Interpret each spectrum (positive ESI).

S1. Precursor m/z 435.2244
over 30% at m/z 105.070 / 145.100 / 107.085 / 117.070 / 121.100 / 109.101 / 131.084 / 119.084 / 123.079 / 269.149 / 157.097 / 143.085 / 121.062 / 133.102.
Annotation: Small ions: 143.085 C11H11+, 117.070 C9H9+, 109.101 C8H13+, 105.070 C8H9+. Retention time: 420 s.

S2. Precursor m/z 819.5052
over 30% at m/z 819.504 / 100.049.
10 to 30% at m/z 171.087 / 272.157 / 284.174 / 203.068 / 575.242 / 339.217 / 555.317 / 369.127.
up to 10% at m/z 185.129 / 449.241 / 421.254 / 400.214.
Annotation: No annotation. Retention time: 420 s.

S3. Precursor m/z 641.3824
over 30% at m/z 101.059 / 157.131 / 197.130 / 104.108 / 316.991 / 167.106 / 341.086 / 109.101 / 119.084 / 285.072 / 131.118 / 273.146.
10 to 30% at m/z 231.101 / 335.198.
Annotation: Small ions: 109.101 C8H13+. Retention time: 442 s.

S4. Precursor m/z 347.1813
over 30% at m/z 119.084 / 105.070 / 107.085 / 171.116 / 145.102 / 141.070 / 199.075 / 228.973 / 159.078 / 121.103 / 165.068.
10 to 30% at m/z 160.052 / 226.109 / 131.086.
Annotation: Tentative composition C18H28NaO5+. This ion alone may not settle the call. Confidence 0.79. Retention time: 437 s.
Assigned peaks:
- 171.116 = C13H15+
- 159.078 = C9H12NaO+
- 145.102 = C11H13+
- 141.070 = C11H9+
- 131.086 = C10H11+
- 119.084 = C9H11+
- 107.085 = C8H11+
- 105.070 = C8H9+

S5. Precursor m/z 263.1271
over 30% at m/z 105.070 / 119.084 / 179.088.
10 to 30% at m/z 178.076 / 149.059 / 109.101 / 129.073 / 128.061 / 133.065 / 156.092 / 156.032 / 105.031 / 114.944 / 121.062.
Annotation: C15H19O4+; most likely C15H18O4 as [M+H]+. No structure assigned. Confidence 0.75. Retention time: 422 s.
Assigned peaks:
- 149.059 = C9H9O2+
- 133.065 = C9H9O+
- 119.084 = C9H11+
- 109.101 = C8H13+
- 105.070 = C8H9+

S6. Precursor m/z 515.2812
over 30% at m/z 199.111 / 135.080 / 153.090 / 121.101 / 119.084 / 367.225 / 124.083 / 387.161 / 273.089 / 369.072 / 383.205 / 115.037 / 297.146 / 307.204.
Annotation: Small ions: 121.101 C9H13+. Retention time: 434 s.

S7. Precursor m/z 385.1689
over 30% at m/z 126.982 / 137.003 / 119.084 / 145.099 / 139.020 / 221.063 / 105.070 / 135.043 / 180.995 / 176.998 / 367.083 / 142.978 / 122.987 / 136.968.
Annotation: Small ions: 105.070 C8H9+. Retention time: 443 s.

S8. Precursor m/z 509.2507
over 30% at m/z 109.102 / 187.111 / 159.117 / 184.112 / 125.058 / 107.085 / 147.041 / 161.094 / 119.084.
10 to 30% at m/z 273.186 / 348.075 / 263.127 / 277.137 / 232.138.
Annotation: Small ions: 159.117 C12H15+, 109.102 C8H13+. Retention time: 427 s.

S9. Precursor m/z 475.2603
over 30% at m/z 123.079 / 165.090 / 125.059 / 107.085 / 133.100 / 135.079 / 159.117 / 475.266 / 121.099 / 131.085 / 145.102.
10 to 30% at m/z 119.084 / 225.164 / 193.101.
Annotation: Small ions: 159.117 C12H15+, 145.102 C11H13+, 131.085 C10H11+. Retention time: 437 s.

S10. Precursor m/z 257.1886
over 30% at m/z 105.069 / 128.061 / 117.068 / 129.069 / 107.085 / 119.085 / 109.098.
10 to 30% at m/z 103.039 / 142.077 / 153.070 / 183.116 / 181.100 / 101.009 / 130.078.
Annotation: Tentative composition C18H25O+. Confidence 0.55. Retention time: 417 s.
Assigned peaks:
- 183.116 = C14H15+ (C4H10O lost)
- 129.069 = C10H9+
- 119.085 = C9H11+
- 117.068 = C9H9+
- 107.085 = C8H11+
- 105.069 = C8H9+

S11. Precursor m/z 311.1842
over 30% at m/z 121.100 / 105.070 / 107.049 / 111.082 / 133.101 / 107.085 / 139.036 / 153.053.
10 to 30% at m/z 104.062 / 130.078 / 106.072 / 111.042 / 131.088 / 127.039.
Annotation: Tentative composition C17H27O5+. This ion alone may not settle the call. Confidence 0.60. Retention time: 425 s.
Assigned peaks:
- 153.053 = C8H9O3+
- 133.101 = C10H13+
- 127.039 = C6H7O3+
- 121.100 = C9H13+
- 107.085 = C8H11+
- 107.049 = C7H7O+
- 105.070 = C8H9+

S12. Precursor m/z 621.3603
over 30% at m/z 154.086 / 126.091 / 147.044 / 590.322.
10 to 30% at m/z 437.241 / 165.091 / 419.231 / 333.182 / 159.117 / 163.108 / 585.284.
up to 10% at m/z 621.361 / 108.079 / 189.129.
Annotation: Small ions: 159.117 C12H15+. Retention time: 417 s.

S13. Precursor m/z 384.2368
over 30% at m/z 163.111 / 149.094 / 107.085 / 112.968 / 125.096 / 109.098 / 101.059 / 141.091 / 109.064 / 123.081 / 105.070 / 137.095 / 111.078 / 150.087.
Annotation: Tentative composition C20H34NO6+. Confidence 0.57. Retention time: 418 s.
Assigned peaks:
- 163.111 = C11H15O+
- 149.094 = C10H13O+
- 141.091 = C8H13O2+
- 137.095 = C9H13O+
- 125.096 = C8H13O+
- 123.081 = C8H11O+
- 109.064 = C7H9O+
- 107.085 = C8H11+
- 105.070 = C8H9+
- 101.059 = C5H9O2+

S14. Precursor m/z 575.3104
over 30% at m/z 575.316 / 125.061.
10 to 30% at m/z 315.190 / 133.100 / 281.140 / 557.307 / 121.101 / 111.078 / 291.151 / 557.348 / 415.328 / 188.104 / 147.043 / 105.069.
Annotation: Small ions: 133.100 C10H13+, 121.101 C9H13+, 105.069 C8H9+. Retention time: 437 s.

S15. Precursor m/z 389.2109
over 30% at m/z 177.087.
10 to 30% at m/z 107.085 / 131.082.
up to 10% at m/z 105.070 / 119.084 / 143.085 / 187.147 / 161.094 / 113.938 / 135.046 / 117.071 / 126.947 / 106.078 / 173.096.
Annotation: Small ions: 107.085 C8H11+, 105.070 C8H9+. Retention time: 433 s.

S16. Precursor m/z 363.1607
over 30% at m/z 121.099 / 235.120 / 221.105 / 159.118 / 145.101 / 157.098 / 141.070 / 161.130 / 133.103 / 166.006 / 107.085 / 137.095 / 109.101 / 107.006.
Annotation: Small ions: 145.101 C11H13+, 141.070 C11H9+, 109.101 C8H13+. Retention time: 438 s.

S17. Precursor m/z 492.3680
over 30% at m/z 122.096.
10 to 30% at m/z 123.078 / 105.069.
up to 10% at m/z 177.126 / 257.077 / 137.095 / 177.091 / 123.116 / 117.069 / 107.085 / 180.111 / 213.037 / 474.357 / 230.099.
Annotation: Tentative composition C29H50NO5+. Confidence 0.66. Retention time: 448 s.
Assigned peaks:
- 474.357 = C29H48NO4+ (H2O lost)
- 177.126 = C12H17O+
- 177.091 = C11H13O2+
- 137.095 = C9H13O+
- 123.116 = C9H15+
- 122.096 = C8H12N+
- 117.069 = C9H9+
- 107.085 = C8H11+
- 105.069 = C8H9+

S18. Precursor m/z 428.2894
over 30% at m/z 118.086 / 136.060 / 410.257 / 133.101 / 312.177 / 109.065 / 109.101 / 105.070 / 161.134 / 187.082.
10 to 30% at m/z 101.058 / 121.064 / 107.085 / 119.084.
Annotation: Small ions: 133.101 C10H13+, 118.086 C5H12NO2+, 109.101 C8H13+, 107.085 C8H11+, 105.070 C8H9+. Retention time: 427 s.

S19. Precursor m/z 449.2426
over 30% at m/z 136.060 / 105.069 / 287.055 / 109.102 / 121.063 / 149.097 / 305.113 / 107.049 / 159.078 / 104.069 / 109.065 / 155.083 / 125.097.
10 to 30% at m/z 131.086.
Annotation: Small ions: 131.086 C10H11+, 125.097 C8H13O+, 109.102 C8H13+, 104.069 C4H10NO2+. Retention time: 432 s.

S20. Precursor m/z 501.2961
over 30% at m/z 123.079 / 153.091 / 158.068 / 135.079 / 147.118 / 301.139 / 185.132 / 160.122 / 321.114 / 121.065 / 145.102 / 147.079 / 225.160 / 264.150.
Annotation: Small ions: 145.102 C11H13+. Retention time: 431 s.

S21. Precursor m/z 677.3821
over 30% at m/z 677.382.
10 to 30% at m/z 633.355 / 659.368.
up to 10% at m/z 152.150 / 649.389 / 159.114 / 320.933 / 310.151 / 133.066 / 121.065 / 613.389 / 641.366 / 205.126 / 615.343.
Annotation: Mass differences fit H2O to 659.368, CO to 649.389. Retention time: 444 s.

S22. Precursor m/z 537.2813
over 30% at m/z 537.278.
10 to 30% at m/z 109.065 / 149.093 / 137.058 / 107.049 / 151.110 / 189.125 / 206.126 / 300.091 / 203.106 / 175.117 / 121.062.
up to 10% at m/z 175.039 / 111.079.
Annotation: Tentative composition C30H42NaO7+. This ion alone may not settle the call. Confidence 0.80. Retention time: 436 s.
Assigned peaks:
- 537.278 = C30H42NaO7+ precursor
- 203.106 = C13H15O2+
- 189.125 = C11H18NaO+
- 175.039 = C10H7O3+
- 151.110 = C8H16NaO+
- 149.093 = C8H14NaO+
- 137.058 = C8H9O2+
- 121.062 = C6H10NaO+
- 111.079 = C7H11O+
- 109.065 = C7H9O+
- 107.049 = C7H7O+

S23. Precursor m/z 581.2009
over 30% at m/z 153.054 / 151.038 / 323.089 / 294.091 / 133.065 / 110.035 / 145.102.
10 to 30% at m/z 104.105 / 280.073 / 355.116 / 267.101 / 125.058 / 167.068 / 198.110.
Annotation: Small ions: 145.102 C11H13+. Retention time: 413 s.

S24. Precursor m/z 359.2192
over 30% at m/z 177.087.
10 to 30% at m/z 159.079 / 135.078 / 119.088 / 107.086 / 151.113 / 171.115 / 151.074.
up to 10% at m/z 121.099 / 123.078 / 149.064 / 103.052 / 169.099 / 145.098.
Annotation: Small ions: 151.113 C10H15O+, 107.086 C8H11+. Retention time: 432 s.

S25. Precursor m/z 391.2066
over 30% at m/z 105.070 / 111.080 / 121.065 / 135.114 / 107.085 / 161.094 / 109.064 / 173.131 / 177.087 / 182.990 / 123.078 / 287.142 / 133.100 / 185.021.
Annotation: Small ions: 133.100 C10H13+, 105.070 C8H9+. Retention time: 430 s.

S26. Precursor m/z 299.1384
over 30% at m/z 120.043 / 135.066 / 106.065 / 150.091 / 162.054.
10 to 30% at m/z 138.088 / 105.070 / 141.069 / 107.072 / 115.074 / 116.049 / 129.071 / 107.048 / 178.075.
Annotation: Tentative composition C17H19N2O3+. Confidence 0.54. Retention time: 431 s.
Assigned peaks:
- 162.054 = C9H8NO2+
- 150.091 = C9H12NO+
- 141.069 = C11H9+
- 120.043 = C7H6NO+
- 116.049 = C8H6N+
- 115.074 = C6H11O2+
- 107.048 = C7H7O+
- 106.065 = C7H8N+
- 105.070 = C8H9+

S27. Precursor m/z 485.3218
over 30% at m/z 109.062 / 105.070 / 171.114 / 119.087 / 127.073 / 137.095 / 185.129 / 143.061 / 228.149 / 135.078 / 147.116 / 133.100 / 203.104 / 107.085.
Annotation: Small ions: 147.116 C11H15+, 133.100 C10H13+, 105.070 C8H9+. Retention time: 415 s.

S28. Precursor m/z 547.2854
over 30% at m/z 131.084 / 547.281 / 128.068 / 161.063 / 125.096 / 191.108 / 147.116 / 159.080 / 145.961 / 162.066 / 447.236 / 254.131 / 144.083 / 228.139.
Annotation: Not annotated. Retention time: 431 s.

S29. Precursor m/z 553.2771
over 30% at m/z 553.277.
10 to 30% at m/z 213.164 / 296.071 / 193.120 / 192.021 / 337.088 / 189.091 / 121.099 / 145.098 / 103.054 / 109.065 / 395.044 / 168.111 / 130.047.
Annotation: Tentative composition C30H42NaO8+. This ion alone may not settle the call. Confidence 0.79. Retention time: 418 s.
Assigned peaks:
- 553.277 = C30H42NaO8+ precursor
- 213.164 = C16H21+
- 189.091 = C12H13O2+
- 109.065 = C7H9O+
- 103.054 = C8H7+

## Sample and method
Sample origin: Oldenlandia diffusa
Instrument: 6545 Q-TOF LC/MS
Preparation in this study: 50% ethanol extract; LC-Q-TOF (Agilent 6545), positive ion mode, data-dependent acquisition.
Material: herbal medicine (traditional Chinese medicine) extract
Extract: 50% ethanol
Dataset: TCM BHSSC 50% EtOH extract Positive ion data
